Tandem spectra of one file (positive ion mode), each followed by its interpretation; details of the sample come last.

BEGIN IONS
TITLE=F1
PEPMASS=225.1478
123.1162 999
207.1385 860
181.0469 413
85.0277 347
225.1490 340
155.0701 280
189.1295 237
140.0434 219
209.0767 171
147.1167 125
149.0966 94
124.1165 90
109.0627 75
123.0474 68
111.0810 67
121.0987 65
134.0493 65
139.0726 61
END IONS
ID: The ion is C13H21O3+. A better scan would help confirm this. It comes off at 126 s.
Candidates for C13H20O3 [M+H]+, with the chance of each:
- CC(=O)C=CC12OC1(C)CC(O)CC2(C)C (0.17)
- 3-acetyl-5-methyl-4-(4-methylpent-3-enyl)oxolan-2-one, CC(=O)C1C(=O)OC(C)C1CCC=C(C)C (0.04)
- none of these (0.79)

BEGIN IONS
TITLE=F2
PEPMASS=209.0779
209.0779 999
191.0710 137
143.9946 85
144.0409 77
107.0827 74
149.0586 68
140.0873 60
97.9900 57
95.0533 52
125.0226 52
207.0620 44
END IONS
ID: Tentative composition C9H14NaO4+. A better scan would help confirm this. It comes off at 106 s.

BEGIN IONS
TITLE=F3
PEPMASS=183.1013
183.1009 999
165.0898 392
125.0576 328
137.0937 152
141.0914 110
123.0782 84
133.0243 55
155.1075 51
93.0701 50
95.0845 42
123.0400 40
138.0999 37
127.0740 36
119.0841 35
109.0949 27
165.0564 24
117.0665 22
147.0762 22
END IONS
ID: Mass differences fit H2O to 165.0898, C2H2O to 141.0914. The ion is C10H15O3+. A better scan would help confirm this. It comes off at 83 s.

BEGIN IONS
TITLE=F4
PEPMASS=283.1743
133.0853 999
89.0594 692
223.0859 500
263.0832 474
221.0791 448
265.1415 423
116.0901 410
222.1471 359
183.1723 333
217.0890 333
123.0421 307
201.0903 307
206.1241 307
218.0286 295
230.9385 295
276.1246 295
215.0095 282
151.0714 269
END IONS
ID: The ion is C12H27O7+. A better scan would help confirm this. It comes off at 91 s.

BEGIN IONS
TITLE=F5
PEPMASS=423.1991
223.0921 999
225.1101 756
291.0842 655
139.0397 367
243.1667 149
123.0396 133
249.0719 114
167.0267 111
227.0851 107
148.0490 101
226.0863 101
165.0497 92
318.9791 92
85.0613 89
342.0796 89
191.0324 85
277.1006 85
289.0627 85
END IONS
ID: Tentative composition C20H32NaO8+. A better scan would help confirm this. It comes off at 79 s.

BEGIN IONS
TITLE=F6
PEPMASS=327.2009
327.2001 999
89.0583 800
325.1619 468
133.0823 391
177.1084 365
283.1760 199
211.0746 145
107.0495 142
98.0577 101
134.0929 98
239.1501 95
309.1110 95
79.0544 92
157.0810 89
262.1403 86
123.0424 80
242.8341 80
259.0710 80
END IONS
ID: Tentative composition C14H31O8+. It comes off at 123 s.

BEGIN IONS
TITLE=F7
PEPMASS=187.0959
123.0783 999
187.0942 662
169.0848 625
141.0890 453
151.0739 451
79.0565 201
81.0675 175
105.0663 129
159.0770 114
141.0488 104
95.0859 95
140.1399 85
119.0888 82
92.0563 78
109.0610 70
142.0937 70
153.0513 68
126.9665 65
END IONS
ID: Mass differences fit H2O to 169.0848, 2 H2O to 151.0739, CH2O2 to 141.0890. By mass alone: 95.0859 C7H11+. No confident formula. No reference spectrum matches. It comes off at 127 s.

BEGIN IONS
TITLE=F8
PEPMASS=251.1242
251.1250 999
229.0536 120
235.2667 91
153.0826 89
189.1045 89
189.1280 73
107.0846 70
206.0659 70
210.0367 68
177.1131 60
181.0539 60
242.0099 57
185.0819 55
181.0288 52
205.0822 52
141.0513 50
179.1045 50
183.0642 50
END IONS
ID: Mass differences fit C2H6O to 205.0822. Tentative composition C12H20NaO4+. A better scan would help confirm this. It comes off at 104 s.

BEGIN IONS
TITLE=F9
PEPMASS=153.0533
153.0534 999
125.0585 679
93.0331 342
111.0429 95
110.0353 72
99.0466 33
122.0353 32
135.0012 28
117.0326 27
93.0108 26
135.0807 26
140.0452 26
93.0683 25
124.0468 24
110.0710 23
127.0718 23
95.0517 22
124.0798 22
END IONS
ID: Mass differences fit CO to 125.0585, C2H2O to 111.0429, C2H4O2 to 93.0331. No confident formula. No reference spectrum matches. It comes off at 128 s.

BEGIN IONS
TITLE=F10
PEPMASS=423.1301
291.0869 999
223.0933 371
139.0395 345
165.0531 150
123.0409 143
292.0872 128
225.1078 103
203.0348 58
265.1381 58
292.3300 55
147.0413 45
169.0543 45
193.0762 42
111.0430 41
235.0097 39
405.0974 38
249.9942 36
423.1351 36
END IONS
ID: Mass differences fit C5H8O4 to 291.0869. [M+H]+ of C20H22O10; a weak lead is Oc1ccc(C2Oc3cc(OC4OCC(O)C(O)C4O)cc(O)c3CC2O)cc1O or something close to it. A better scan would help confirm this. It comes off at 93 s.
Candidates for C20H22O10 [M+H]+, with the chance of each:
- Oc1ccc(C2Oc3cc(OC4OCC(O)C(O)C4O)cc(O)c3CC2O)cc1O (0.17)
- OCC1OC(Oc2cc(O)c3c(c2)OC(c2ccc(O)c(O)c2)C(O)C3)C(O)C1O (0.09)
- OCC1OC(OC2Cc3c(O)cc(O)cc3OC2c2ccc(O)c(O)c2)C(O)C1O (0.06)
- Oc1cc(O)c2c(c1)OC(c1ccc(O)c(O)c1)C(OC1OCC(O)C(O)C1O)C2 (0.04)
- none of these (0.64)

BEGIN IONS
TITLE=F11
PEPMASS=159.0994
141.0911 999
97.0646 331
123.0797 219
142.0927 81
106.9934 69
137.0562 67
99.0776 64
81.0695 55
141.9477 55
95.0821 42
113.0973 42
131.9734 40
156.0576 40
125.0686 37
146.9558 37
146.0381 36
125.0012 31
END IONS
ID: By mass alone: 97.0646 C6H9O+, 81.0695 C6H9+. No confident formula. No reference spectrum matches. It comes off at 59 s.

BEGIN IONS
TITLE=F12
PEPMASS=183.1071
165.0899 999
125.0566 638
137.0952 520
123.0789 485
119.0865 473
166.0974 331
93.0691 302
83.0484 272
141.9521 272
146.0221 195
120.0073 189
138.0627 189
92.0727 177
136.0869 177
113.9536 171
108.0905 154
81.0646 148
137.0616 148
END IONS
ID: No confident formula. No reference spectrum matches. It comes off at 73 s.

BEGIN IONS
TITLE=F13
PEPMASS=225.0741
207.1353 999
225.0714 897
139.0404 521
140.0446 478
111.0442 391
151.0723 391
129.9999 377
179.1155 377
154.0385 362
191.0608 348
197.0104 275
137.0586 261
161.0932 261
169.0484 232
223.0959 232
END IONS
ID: By mass alone: 140.0446 C5H6N3O2+, 111.0442 C6H7O2+. No confident formula. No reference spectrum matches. It comes off at 87 s.

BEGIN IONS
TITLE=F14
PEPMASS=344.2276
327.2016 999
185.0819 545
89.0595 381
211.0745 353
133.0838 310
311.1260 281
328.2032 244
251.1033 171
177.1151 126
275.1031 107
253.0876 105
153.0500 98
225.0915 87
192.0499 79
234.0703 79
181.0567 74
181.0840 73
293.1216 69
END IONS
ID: Mass differences fit NH3 to 327.2016. Tentatively heptaethylene glycol, OCCOCCOCCOCCOCCOCCOCCO (C14H30O8, [M+NH4]+). It comes off at 123 s.

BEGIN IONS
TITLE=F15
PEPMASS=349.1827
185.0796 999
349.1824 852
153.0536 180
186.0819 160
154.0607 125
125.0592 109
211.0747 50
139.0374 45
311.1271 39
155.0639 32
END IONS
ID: Tentatively heptaethylene glycol, OCCOCCOCCOCCOCCOCCOCCO (C14H30O8, [M+Na]+). This ion alone may not settle the call. It comes off at 121 s.

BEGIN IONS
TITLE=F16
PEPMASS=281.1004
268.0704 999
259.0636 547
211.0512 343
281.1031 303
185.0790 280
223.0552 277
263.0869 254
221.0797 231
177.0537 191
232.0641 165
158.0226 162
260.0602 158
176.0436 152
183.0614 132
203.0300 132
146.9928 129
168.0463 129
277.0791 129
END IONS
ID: Mass differences fit C2H4O2 to 221.0797. Tentative composition C14H17O6+. A better scan would help confirm this. Much of the strong signal is not assigned to this ion. It comes off at 113 s.

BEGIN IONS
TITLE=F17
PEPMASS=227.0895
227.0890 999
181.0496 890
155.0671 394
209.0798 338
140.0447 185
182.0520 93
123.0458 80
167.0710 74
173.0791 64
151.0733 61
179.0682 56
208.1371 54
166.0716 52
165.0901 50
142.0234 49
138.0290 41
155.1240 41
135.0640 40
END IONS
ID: Mass differences fit H2O to 209.0798. By mass alone: 140.0447 C5H6N3O2+. No confident formula. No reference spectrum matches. It comes off at 128 s.

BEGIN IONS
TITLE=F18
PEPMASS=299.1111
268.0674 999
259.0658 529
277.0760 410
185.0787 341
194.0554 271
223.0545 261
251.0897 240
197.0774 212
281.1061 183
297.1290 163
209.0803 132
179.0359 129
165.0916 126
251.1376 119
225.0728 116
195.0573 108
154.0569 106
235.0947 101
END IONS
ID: Mass differences fit CH2O2 + H2O to 235.0947. Tentative composition C14H19O7+. This ion alone may not settle the call. Much of the strong signal is not assigned to this ion. It comes off at 119 s.

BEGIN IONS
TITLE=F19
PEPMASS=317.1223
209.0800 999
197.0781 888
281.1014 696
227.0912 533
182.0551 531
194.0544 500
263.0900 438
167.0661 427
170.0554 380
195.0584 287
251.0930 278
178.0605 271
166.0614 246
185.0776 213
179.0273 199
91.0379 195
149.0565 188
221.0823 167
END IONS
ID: Mass differences fit 2 H2O to 281.1014, 3 H2O to 263.0900. Tentative composition C14H21O8+. A better scan would help confirm this. Much of the strong signal is not assigned to this ion. It comes off at 113 s.

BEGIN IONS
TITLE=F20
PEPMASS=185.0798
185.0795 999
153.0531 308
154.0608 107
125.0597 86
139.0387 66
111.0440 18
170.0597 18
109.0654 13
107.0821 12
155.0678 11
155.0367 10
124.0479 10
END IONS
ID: Mass differences fit CH4O to 153.0531, C2H6O to 139.0387, C2H4O2 to 125.0597. The ion is C9H13O4+. A better scan would help confirm this. It comes off at 121 s.

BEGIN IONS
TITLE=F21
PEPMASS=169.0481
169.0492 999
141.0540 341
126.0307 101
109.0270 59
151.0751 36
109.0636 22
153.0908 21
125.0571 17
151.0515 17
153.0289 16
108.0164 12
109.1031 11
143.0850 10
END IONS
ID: Mass differences fit CO to 141.0540, C2H4O2 to 109.0270. No confident formula. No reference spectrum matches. It comes off at 96 s.

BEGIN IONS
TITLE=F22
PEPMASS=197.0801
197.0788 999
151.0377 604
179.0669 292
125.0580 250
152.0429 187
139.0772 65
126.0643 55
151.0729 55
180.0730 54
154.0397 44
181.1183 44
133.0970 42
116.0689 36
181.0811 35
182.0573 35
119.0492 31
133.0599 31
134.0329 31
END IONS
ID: Mass differences fit C2H6O to 151.0377. By mass alone: 133.0970 C5H13N2O2+. No confident formula. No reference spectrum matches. It comes off at 111 s.

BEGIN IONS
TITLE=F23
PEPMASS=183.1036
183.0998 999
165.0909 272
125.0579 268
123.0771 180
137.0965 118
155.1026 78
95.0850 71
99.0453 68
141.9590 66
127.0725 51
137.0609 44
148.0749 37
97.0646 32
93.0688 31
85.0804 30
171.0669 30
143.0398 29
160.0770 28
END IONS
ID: Mass differences fit C2H6O to 137.0609. By mass alone: 137.0965 C9H13O+. No confident formula. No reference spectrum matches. It comes off at 79 s.

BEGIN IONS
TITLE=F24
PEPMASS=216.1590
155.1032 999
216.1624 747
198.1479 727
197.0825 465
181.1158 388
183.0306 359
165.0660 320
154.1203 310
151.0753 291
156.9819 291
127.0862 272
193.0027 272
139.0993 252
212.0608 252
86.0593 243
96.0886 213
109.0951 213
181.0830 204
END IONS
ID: Mass differences fit H2O to 198.1479. Tentative composition C11H22NO3+. It comes off at 122 s.

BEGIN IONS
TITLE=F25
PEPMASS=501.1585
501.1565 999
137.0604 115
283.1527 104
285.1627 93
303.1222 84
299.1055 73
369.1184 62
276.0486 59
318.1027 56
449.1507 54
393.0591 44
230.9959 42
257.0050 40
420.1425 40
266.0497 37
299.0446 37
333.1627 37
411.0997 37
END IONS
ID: Tentative composition C20H30NaO13+. A better scan would help confirm this. It comes off at 104 s.
